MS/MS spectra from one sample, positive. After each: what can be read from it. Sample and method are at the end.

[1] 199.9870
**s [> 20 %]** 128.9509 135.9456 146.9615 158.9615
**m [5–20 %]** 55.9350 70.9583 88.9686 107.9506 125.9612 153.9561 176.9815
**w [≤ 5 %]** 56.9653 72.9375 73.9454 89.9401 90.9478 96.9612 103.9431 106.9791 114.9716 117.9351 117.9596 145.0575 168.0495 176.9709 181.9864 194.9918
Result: Reads as inorganic or metal-containing ion. Confidence 0.80. Retention 137 s.

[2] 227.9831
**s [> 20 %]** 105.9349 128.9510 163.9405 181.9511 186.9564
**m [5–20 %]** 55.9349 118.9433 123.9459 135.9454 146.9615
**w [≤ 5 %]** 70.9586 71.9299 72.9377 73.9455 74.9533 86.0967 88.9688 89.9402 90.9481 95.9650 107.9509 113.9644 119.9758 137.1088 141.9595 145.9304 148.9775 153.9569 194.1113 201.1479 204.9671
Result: Reads as inorganic or metal-containing ion. Confidence 0.80. Retention 138 s.

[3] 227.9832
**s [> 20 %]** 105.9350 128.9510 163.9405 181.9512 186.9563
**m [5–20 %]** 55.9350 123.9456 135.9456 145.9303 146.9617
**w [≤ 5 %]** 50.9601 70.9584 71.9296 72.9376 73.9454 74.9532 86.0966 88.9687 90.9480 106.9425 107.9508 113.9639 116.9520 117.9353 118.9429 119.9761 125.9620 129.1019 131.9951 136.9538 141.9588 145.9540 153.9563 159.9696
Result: Reads as inorganic or metal-containing ion. Confidence 0.80. Retention 128 s.

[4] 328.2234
**s [> 20 %]** 70.0655 [C4H8N+] 229.1550 [C11H21N2O3+ (loss of C5H9NO)] 328.2233 [C16H30N3O4+ (precursor)]
**m [5–20 %]** 72.0812 [C4H10N+] 86.0966 [C5H12N+] 116.0708 [C5H10NO2+] 169.1337 [C9H17N2O+] 183.1496 [C10H19N2O+] 185.1651 [C10H21N2O+] 197.1288 [C10H17N2O2+]
**w [≤ 5 %]** 98.0601 126.0552 132.1019 211.1446 213.1604 215.1395 263.9050
Result: [M+H]+ of C16H29N3O4; a weak lead is Diprotin B, CC(C)CC(NC(=O)C1CCCN1C(=O)C(N)C(C)C)C(=O)O or something close to it. Class: Carboxylic acids and derivatives. Confidence 0.52. Retention 136 s.
Possible structures for C16H29N3O4 [M+H]+ (probability): Diprotin B, CC(C)CC(NC(=O)C1CCCN1C(=O)C(N)C(C)C)C(=O)O (0.30); CCC(C)C(NC(=O)C1CCCN1C(=O)C(N)C(C)C)C(=O)O (0.11); something else (0.59)

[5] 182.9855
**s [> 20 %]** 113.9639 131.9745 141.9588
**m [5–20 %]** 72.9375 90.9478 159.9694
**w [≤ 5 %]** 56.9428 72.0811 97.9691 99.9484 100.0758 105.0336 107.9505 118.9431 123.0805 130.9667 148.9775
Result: Reads as inorganic or metal-containing ion. Confidence 0.80. Retention 132 s.

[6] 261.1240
**s [> 20 %]** 70.0656 [C4H8N+] 71.0689 108.0527 136.0759 [C8H10NO+] 137.0794 175.0868 [C10H11N2O+ (loss of C4H6O2)] 198.1323 203.0817 [C11H11N2O2+ (loss of C3H6O)] 245.0923 [C13H13N2O3+ (loss of CH4)]
**m [5–20 %]** 91.0544 [C7H7+] 98.0603 [C5H8NO+] 99.0635 107.0493 [C7H7O+] 130.0652 [C9H8N+] 155.0816 [C7H11N2O2+] 156.0858 157.0763 [C10H9N2+] 234.1319
**w [≤ 5 %]** 84.0811 91.8892 113.0714 [C5H9N2O+] 120.0814 148.0478 154.0732 189.1102 197.1289
Result: [M+H]+ of C14H16N2O3; a weak lead is cyclo(tyrosyl-prolyl), O=C1NC(Cc2ccc(O)cc2)C(=O)N2CCCC12 or something close to it. Class: Carboxylic acids and derivatives. Confidence 0.65. Retention 140 s.
Possible structures for C14H16N2O3 [M+H]+ (probability): cyclo(tyrosyl-prolyl), O=C1NC(Cc2ccc(O)cc2)C(=O)N2CCCC12 (0.65); something else (0.35)

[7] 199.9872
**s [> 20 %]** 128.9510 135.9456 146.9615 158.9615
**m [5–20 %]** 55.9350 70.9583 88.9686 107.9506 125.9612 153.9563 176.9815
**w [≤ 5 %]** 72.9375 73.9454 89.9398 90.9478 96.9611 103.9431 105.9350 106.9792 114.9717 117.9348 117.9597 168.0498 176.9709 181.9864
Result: Reads as inorganic or metal-containing ion. Confidence 0.80. Retention 132 s.

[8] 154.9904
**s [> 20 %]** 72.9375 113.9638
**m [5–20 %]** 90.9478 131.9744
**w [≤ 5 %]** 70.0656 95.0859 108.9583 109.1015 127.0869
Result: Reads as inorganic or metal-containing ion. Confidence 0.80. Retention 136 s.

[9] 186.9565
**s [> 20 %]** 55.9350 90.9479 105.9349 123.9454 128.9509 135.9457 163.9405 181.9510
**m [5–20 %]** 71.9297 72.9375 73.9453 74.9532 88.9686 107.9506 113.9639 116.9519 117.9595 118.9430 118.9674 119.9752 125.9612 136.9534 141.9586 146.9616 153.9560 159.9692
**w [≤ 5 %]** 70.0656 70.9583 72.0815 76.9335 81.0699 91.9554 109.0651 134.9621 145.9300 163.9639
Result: Reads as inorganic or metal-containing ion. Confidence 0.80. Retention 132 s.

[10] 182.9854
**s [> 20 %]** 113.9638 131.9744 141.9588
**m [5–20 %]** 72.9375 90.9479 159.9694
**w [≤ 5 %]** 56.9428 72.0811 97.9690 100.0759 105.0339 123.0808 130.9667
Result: Reads as inorganic or metal-containing ion. Confidence 0.80. Retention 137 s.

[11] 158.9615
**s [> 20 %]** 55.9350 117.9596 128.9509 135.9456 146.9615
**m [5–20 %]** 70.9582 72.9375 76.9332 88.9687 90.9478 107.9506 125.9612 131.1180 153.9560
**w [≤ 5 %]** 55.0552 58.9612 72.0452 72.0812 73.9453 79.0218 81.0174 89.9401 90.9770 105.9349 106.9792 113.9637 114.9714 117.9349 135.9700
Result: Reads as inorganic or metal-containing ion. Confidence 0.80. Retention 138 s.

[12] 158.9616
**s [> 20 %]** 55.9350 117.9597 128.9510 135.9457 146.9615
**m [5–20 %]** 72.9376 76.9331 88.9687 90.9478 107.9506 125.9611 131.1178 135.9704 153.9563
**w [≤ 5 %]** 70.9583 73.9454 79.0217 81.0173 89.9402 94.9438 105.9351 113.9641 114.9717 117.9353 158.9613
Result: Reads as inorganic or metal-containing ion. Confidence 0.80. Retention 128 s.

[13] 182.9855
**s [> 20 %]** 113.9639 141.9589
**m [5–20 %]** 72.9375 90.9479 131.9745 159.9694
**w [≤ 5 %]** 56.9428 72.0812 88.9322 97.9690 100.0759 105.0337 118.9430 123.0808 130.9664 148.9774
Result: Reads as inorganic or metal-containing ion. Confidence 0.80. Retention 142 s.

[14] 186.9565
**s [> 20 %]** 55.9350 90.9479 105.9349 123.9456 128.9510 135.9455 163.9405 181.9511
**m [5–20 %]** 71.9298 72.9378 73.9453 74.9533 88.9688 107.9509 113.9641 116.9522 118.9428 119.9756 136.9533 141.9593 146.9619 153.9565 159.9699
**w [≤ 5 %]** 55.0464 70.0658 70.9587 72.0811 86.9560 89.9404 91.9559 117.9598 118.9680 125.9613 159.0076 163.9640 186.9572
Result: Reads as inorganic or metal-containing ion. Confidence 0.80. Retention 137 s.

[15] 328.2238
**s [> 20 %]** 70.0656 [C4H8N+] 72.0812 [C4H10N+] 116.0708 [C5H10NO2+] 229.1551 [C11H21N2O3+ (loss of C5H9NO)] 328.2239 [C16H30N3O4+ (precursor)]
**m [5–20 %]** 86.0967 [C5H12N+] 169.1339 [C9H17N2O+] 183.1496 [C10H19N2O+] 185.1652 [C10H21N2O+] 197.1287 [C10H17N2O2+] 213.1601 [C11H21N2O2+]
**w [≤ 5 %]** 55.0549 98.0601 126.0553 132.1021 211.1445 215.1398 263.9055
Result: [M+H]+ of C16H29N3O4; a weak lead is Diprotin B, CC(C)CC(NC(=O)C1CCCN1C(=O)C(N)C(C)C)C(=O)O or something close to it. Class: Carboxylic acids and derivatives. Confidence 0.52. Retention 131 s.
Possible structures for C16H29N3O4 [M+H]+ (probability): Diprotin B, CC(C)CC(NC(=O)C1CCCN1C(=O)C(N)C(C)C)C(=O)O (0.30); CCC(C)C(NC(=O)C1CCCN1C(=O)C(N)C(C)C)C(=O)O (0.11); something else (0.59)

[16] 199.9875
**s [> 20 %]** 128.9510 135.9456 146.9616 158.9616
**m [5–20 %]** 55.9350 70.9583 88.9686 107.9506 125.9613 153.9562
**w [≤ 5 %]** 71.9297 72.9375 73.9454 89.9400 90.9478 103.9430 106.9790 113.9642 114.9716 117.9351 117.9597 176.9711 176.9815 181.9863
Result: Reads as inorganic or metal-containing ion. Confidence 0.80. Retention 127 s.

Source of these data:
Organism or sample type: Eubacterium hallii
Mass spectrometer: Q Exactive
Preparation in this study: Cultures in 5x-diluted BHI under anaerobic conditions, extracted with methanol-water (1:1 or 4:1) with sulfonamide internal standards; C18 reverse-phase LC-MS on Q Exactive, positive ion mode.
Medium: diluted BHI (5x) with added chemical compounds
Extract: methanol-water (4:1)
Setting: anaerobic culture
Method: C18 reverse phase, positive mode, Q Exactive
Time: 120 h
Project: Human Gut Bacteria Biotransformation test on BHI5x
